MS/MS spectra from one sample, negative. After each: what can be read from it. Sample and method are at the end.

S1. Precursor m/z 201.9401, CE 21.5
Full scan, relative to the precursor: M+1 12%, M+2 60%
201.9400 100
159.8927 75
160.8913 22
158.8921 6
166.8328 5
Reads as inorganic or metal-containing ion. (p = 0.80). RT = 36.7 min

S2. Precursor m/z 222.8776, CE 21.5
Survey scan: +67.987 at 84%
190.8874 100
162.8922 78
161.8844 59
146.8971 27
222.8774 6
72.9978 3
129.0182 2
Reads as inorganic or metal-containing ion. (p = 0.80). RT = 36.7 min

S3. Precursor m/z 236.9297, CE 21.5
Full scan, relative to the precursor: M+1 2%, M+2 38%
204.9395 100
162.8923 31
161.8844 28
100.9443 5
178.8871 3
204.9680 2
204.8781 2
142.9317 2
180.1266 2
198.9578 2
Reads as inorganic or metal-containing ion. (p = 0.80). RT = 36.7 min

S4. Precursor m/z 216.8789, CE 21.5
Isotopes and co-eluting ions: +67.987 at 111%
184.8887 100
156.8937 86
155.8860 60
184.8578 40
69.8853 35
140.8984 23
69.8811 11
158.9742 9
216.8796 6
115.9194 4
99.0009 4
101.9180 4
Reads as inorganic or metal-containing ion. (p = 0.80). RT = 36.7 min

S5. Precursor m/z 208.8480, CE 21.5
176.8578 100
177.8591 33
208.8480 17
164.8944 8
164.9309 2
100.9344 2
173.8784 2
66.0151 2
Reads as inorganic or metal-containing ion. (p = 0.80). RT = 36.8 min

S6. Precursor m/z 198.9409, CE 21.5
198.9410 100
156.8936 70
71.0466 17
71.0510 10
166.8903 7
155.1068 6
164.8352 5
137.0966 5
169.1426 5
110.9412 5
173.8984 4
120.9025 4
Reads as inorganic or metal-containing ion. (p = 0.80). RT = 36.8 min

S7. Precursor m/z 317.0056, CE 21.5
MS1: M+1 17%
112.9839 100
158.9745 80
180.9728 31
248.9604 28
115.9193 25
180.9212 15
Reads as inorganic or metal-containing ion. (p = 0.80). RT = 36.8 min

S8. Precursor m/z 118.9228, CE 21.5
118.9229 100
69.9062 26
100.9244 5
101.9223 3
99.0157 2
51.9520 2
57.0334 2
Reads as inorganic or metal-containing ion. A better scan would help confirm this. (p = 0.78) The spectrum may be mixed. RT = 36.8 min

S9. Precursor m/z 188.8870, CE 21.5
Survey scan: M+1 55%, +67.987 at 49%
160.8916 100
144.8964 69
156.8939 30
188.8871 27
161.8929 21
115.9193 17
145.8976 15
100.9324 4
Reads as inorganic or metal-containing ion. (p = 0.80). RT = 36.8 min

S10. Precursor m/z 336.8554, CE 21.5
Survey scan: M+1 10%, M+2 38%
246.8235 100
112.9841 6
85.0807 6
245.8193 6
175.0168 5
Reads as inorganic or metal-containing ion. A better scan would help confirm this. (p = 0.78). RT = 36.8 min

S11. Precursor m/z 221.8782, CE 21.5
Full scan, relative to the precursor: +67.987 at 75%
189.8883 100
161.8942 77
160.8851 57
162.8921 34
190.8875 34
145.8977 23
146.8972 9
Reads as inorganic or metal-containing ion. (p = 0.80). RT = 36.8 min

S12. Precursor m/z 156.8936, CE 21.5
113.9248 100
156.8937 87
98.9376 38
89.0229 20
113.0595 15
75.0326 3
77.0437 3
Reads as inorganic or metal-containing ion. (p = 0.80) The spectrum may be mixed. RT = 36.8 min

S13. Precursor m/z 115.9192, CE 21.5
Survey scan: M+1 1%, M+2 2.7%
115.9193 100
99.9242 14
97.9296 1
Reads as inorganic or metal-containing ion. A better scan would help confirm this. (p = 0.78). RT = 36.8 min

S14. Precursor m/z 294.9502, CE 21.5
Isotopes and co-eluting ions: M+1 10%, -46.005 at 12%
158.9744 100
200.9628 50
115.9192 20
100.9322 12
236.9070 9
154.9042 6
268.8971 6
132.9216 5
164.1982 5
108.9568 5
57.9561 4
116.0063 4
Reads as inorganic or metal-containing ion. (p = 0.80). RT = 36.8 min

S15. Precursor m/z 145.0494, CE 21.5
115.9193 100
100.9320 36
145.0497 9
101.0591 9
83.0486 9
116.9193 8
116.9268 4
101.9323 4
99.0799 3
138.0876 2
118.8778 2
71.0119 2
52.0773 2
Reads as inorganic or metal-containing ion. (p = 0.80) The spectrum may be mixed. RT = 36.9 min

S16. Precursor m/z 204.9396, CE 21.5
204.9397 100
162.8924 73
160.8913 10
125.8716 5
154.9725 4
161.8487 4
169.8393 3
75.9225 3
Reads as inorganic or metal-containing ion. (p = 0.80). RT = 36.9 min

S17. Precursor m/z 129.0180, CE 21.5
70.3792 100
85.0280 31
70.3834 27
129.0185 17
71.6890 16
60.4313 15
Reads as inorganic or metal-containing ion. A better scan would help confirm this. (p = 0.78) The spectrum may be mixed. RT = 36.9 min

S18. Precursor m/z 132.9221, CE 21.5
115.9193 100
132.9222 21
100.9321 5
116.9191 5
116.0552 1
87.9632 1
Reads as inorganic or metal-containing ion. A better scan would help confirm this. (p = 0.77). RT = 36.9 min

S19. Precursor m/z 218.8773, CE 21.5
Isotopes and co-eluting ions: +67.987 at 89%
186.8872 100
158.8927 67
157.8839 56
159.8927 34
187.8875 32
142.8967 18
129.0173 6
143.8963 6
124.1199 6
Reads as inorganic or metal-containing ion. (p = 0.80). RT = 36.9 min

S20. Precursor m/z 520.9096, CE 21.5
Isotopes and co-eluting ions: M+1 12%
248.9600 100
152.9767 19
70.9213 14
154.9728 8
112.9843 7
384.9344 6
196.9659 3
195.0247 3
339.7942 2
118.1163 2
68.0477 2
Reads as inorganic or metal-containing ion. (p = 0.80). RT = 36.9 min

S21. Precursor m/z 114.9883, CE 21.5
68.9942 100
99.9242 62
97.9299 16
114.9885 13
Reads as inorganic or metal-containing ion. A better scan would help confirm this. (p = 0.78) The spectrum may be mixed. RT = 36.9 min

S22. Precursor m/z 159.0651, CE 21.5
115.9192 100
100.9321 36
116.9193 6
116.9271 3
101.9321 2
Reads as inorganic or metal-containing ion. (p = 0.80) The spectrum may be mixed. RT = 36.9 min

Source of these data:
Organism or sample type: Solanum lycopersicum
MS platform: Thermo Q Exactive Plus Orbitrap
Extract: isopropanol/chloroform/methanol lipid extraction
Strain: Moneymaker
Material: roots
Method: C30 reversed phase, negative mode
Treatment: control (no waterlogging)
Run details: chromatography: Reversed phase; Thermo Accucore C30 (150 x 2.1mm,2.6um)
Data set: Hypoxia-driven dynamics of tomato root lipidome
